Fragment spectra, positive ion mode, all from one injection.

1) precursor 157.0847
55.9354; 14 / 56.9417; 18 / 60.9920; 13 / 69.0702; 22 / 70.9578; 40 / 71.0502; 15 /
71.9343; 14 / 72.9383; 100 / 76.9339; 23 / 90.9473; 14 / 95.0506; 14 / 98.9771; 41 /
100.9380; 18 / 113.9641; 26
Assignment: By mass alone: 69.0702 C5H9+. It comes off at 0.3 min.

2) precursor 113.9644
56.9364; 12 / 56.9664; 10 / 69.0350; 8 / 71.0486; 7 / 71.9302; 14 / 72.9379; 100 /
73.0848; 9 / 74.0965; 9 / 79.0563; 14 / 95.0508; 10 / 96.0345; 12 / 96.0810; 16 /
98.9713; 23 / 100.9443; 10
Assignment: Likely inorganic or metal-containing ion. A better scan would help confirm this. It comes off at 0.6 min.

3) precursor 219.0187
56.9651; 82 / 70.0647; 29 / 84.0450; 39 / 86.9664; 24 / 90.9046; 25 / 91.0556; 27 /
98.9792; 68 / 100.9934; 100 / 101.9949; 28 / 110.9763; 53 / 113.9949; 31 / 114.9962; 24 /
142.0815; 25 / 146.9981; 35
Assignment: Mass differences fit C6H10O5 to 56.9651. By mass alone: 84.0450 C4H6NO+. It comes off at 0.8 min.

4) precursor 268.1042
70.0662; 15 (C4H8N+) / 88.9488; 4 / 98.9767; 11 / 100.9914; 14 / 108.9421; 5 / 115.0081; 5 /
128.9854; 6 / 136.0615; 100 / 139.0220; 5 / 144.9978; 5 / 174.9917; 6 / 175.0503; 7 (C9H7N2O2+) /
183.0350; 5 / 199.9456; 4
Assignment: Tentatively Adenosine, Nc1ncnc2c1ncn2C1OC(CO)C(O)C1O or a related isomer (C10H13N5O4, [M+H]+). Likely class: Purine nucleosides. It comes off at 0.8 min.
Chance of each structure for C10H13N5O4 [M+H]+: Adenosine, Nc1ncnc2c1ncn2C1OC(CO)C(O)C1O (0.15); 2-(hydroxymethyl)-5-(2-imino-1H-purin-9-yl)oxolane-3,4-diol, N=c1nc2c(c[nH]1)ncn2C1OC(CO)C(O)C1O (0.03); not listed (0.82)

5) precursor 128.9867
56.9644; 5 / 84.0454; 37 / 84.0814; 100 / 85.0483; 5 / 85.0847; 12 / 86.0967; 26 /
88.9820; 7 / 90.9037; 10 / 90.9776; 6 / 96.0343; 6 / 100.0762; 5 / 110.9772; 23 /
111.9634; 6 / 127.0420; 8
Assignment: Mass differences fit H2O to 110.9772. It comes off at 0.9 min.

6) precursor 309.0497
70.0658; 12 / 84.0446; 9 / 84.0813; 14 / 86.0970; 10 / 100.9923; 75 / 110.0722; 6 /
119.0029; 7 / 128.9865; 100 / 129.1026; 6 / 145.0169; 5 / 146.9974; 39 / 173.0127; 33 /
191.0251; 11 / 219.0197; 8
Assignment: Likely metal adduct ion. A better scan would help confirm this. It comes off at 0.9 min.

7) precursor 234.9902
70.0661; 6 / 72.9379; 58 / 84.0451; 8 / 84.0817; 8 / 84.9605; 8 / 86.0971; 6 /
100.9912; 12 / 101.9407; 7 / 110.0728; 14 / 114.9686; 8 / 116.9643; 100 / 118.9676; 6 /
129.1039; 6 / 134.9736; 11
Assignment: Mass differences fit C6H10O5 to 72.9379. It comes off at 1.0 min.

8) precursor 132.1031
55.9346; 6 / 56.9649; 10 / 69.0703; 17 (C5H9+) / 70.0668; 8 / 71.9541; 8 / 71.9756; 6 /
72.9386; 12 / 73.0662; 6 (C4H9O+) / 77.0401; 15 / 78.9879; 5 / 86.0974; 100 (C5H12N+) / 98.9700; 7 /
103.0537; 6 / 110.9754; 17
Assignment: Best ion formula, uncertain: C6H14NO2+. A better scan would help confirm this. It comes off at 1.0 min.

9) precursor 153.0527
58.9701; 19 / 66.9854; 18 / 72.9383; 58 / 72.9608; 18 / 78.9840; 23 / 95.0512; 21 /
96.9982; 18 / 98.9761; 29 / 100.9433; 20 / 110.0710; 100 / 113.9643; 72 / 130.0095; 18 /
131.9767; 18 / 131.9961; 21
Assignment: No confident match or formula. It comes off at 1.1 min.

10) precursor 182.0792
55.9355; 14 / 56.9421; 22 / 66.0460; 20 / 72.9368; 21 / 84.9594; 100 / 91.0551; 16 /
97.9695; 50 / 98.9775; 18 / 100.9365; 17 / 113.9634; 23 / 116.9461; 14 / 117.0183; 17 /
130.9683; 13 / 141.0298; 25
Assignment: Unassigned. It comes off at 1.1 min.

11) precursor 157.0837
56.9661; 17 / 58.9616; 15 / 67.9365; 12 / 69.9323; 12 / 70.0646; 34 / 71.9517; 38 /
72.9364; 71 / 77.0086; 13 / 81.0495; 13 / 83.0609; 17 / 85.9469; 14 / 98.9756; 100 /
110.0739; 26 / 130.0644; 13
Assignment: By mass alone: 83.0609 C4H7N2+. It comes off at 1.3 min.

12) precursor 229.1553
69.0710; 7 (C5H9+) / 70.0653; 5 (C4H8N+) / 84.9614; 7 / 85.0290; 100 (C4H5O2+) / 86.0975; 56 (C5H12N+) / 113.9651; 9 /
115.9641; 5 / 116.0724; 17 / 128.9518; 4 / 144.1042; 7 / 160.9529; 4 / 168.9736; 4 /
173.0815; 21 / 188.9927; 4
Assignment: Ion formula C11H21N2O3+; adduct and structure open. A better scan would help confirm this. It comes off at 1.3 min.

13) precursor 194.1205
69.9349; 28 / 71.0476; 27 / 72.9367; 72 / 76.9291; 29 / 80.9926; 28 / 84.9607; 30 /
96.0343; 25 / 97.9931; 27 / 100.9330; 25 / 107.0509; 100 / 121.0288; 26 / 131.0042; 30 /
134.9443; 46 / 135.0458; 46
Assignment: Unassigned. It comes off at 1.8 min.

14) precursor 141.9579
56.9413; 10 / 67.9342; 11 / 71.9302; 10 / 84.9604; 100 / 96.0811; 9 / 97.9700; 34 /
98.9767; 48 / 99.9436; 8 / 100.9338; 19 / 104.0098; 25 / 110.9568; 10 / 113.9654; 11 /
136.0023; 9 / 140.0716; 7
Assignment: Unassigned. It comes off at 2.0 min.

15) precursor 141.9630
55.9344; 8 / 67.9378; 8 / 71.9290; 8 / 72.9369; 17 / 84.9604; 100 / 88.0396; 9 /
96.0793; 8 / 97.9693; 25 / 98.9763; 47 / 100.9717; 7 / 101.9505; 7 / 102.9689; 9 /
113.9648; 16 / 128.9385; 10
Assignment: No confident match or formula. It comes off at 2.1 min.

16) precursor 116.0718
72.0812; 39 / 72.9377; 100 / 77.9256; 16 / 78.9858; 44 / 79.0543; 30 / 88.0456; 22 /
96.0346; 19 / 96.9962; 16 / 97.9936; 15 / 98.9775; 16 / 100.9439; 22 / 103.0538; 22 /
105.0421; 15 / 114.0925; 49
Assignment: Mass differences fit CO2 to 72.0812. By mass alone: 72.0812 C4H10N+. It comes off at 2.1 min.

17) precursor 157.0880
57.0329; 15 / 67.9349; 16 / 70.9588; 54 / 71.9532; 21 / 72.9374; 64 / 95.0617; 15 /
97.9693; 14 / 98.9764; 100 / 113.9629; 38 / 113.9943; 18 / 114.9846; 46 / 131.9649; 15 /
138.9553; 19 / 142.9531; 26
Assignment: Not annotated. It comes off at 2.2 min.

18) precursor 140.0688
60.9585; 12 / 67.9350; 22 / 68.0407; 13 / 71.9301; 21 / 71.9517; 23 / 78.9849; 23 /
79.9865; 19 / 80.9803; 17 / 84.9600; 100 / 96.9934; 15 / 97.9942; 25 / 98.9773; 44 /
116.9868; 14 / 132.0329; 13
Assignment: Unassigned. It comes off at 2.4 min.

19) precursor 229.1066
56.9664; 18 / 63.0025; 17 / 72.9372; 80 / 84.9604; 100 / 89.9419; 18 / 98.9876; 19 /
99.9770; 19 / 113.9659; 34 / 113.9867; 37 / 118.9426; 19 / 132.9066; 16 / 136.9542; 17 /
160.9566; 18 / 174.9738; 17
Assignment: No annotation. It comes off at 2.7 min.

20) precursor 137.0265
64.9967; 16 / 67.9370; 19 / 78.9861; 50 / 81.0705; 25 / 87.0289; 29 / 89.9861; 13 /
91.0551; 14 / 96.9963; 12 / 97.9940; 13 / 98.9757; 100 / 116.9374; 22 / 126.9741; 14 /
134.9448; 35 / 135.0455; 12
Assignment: Best ion formula, uncertain: C4H9O3S+. Much of the strong signal is not assigned to this ion. It comes off at 2.8 min.

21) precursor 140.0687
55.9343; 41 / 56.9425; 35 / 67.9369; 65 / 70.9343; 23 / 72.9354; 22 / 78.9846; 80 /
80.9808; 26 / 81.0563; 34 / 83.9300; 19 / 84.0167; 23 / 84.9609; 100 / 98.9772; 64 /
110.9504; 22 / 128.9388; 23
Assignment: Unassigned. It comes off at 2.9 min.

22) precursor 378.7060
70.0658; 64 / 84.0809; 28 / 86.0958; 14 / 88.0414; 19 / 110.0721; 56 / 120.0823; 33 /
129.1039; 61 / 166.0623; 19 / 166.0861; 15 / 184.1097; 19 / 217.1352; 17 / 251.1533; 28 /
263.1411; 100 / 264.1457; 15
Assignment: By mass alone: 129.1039 C6H13N2O+, 120.0823 C8H10N+, 86.0958 C5H12N+, 84.0809 C5H10N+, 70.0658 C4H8N+. It comes off at 2.9 min.

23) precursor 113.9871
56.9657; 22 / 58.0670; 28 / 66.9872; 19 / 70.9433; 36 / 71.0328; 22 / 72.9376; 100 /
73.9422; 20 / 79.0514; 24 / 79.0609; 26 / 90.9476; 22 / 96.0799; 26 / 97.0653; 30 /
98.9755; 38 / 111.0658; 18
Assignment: No confident match or formula. It comes off at 3.2 min.

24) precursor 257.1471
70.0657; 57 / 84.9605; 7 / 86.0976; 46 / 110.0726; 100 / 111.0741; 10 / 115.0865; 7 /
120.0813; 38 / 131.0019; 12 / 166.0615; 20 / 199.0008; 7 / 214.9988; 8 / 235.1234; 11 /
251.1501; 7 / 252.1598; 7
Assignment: By mass alone: 115.0865 C5H11N2O+, 86.0976 C5H12N+, 70.0657 C4H8N+. It comes off at 3.5 min.

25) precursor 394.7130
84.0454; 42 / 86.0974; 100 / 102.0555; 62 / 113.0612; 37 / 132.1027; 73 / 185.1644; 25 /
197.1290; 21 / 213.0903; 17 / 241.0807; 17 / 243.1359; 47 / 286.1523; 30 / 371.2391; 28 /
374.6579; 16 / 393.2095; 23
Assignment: By mass alone: 113.0612 C6H9O2+, 102.0555 C4H8NO2+, 86.0974 C5H12N+, 84.0454 C4H6NO+. It comes off at 3.6 min.

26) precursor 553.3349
70.0661; 12 (C4H8N+) / 72.0817; 5 (C4H10N+) / 147.0783; 15 / 183.1504; 9 (C10H19N2O+) / 197.1308; 3 / 211.1461; 28 (C11H19N2O2+) /
227.1047; 3 / 244.1308; 100 (C10H18N3O4+) / 245.1326; 10 / 310.2167; 5 (C21H28NO+)
Assignment: Tentatively CC(C)CC(N)C(=O)N1CCCC1C(=O)NC(C(=O)N1CCCC1C(=O)NC(CCC(N)=O)C(=O)O)C(C)C or a related isomer (C26H44N6O7, [M+H]+). It comes off at 3.6 min.
Chance of each structure for C26H44N6O7 [M+H]+: CC(C)CC(N)C(=O)N1CCCC1C(=O)NC(C(=O)N1CCCC1C(=O)NC(CCC(N)=O)C(=O)O)C(C)C (0.54); CCC(C)C(N)C(=O)N1CCCC1C(=O)NC(C(=O)N1CCCC1C(=O)NC(CCC(N)=O)C(=O)O)C(C)C (in silico) (0.07); not listed (0.39)

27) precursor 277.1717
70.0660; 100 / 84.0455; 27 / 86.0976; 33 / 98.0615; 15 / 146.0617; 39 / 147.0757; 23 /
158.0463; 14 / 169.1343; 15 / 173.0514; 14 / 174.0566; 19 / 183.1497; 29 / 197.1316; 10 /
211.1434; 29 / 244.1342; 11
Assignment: By mass alone: 98.0615 C5H8NO+, 86.0976 C5H12N+, 84.0455 C4H6NO+, 70.0660 C4H8N+. It comes off at 3.7 min.

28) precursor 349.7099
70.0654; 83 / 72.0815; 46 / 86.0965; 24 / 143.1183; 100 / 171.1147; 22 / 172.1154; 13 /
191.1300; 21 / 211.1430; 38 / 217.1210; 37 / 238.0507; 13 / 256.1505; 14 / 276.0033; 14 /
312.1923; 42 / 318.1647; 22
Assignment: By mass alone: 86.0965 C5H12N+, 72.0815 C4H10N+, 70.0654 C4H8N+. It comes off at 3.8 min.

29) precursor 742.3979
135.0054; 17 (C2H3N2O5+) / 197.1297; 22 (C10H17N2O2+) / 284.1243; 68 / 355.1968; 16 / 369.2105; 32 / 383.1929; 72 /
397.2107; 56 / 468.2821; 40 / 496.2780; 100 / 497.2846; 34 / 595.3418; 23 (C27H51N2O12+) / 643.3307; 49 (C28H47N6O11+) /
644.3273; 18 / 742.4018; 84 (C33H56N7O12+ precursor)
Assignment: Tentatively CCC(C)C(NC(=O)C(CCC(=O)O)NC(=O)CNC(=O)C1CCCN1C(=O)C(N)C(C)C)C(=O)NC(C(=O)NC(CCC(=O)O)C(=O)O)C(C)C or a related isomer (C33H55N7O12, [M+H]+). It comes off at 3.9 min.
Chance of each structure for C33H55N7O12 [M+H]+: CCC(C)C(NC(=O)C(CCC(=O)O)NC(=O)CNC(=O)C1CCCN1C(=O)C(N)C(C)C)C(=O)NC(C(=O)NC(CCC(=O)O)C(=O)O)C(C)C (0.59); CC(C)CC(NC(=O)C(CCC(=O)O)NC(=O)CNC(=O)C1CCCN1C(=O)C(N)C(C)C)C(=O)NC(C(=O)NC(CCC(=O)O)C(=O)O)C(C)C (in silico) (0.03); not listed (0.38)

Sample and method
Species: Fusarium domesticum
Acquired on: impact
Sample metadata: treatment: monoculture (no partner); strain: 554A; medium: cheese curd agar
Data set: Fungi IKproject pooledbiologicalreplicates MS2
Accession: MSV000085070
